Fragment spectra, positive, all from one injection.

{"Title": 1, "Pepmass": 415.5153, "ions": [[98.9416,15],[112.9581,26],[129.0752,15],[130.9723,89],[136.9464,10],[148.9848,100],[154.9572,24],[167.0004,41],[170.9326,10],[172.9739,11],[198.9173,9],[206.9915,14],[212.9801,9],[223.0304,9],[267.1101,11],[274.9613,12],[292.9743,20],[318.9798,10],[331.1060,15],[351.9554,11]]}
Likely inorganic or metal-containing ion. RT = 3.6 min

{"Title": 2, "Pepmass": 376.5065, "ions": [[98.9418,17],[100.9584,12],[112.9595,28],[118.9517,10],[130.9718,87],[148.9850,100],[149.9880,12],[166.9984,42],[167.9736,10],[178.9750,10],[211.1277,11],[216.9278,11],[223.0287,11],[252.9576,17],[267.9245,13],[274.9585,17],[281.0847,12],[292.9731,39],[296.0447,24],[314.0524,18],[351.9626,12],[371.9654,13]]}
Likely inorganic or metal-containing ion. RT = 3.6 min

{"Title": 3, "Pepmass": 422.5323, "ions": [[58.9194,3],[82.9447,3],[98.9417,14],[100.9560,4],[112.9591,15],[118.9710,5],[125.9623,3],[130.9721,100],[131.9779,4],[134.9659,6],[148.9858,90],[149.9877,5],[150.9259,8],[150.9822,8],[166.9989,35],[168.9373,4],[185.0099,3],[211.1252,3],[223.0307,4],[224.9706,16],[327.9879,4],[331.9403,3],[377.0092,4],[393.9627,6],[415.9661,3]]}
Likely inorganic or metal-containing ion. RT = 3.6 min

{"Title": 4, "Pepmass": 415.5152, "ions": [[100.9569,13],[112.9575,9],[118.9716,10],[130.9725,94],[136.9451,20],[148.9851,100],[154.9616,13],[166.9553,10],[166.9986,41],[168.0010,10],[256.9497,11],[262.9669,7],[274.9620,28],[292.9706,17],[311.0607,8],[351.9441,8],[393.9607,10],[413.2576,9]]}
Likely inorganic or metal-containing ion. RT = 3.6 min

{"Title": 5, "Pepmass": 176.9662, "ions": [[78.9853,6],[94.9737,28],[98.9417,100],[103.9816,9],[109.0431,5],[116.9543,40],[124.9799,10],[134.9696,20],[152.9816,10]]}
Likely inorganic or metal-containing ion. RT = 4.1 min

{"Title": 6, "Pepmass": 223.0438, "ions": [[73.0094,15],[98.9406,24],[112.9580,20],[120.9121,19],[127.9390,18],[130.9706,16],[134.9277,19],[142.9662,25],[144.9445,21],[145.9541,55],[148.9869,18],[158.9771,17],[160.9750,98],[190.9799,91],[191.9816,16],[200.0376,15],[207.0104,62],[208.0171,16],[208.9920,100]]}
Likely inorganic or metal-containing ion. RT = 4.1 min

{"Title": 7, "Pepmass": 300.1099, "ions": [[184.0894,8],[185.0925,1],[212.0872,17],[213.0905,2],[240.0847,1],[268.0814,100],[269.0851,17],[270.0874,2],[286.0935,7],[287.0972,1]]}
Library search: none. Formula candidates: C13H18NO7+ (score 0.14, explains 42%). RT = 4.1 min

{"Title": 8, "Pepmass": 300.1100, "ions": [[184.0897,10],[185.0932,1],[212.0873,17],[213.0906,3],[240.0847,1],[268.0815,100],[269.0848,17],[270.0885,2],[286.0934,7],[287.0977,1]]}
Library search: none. Formula candidates: C13H18NO7+ (score 0.15, explains 42%). RT = 4.2 min

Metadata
Acquired on: impact HD
Sample: run type: pooled QC
Title: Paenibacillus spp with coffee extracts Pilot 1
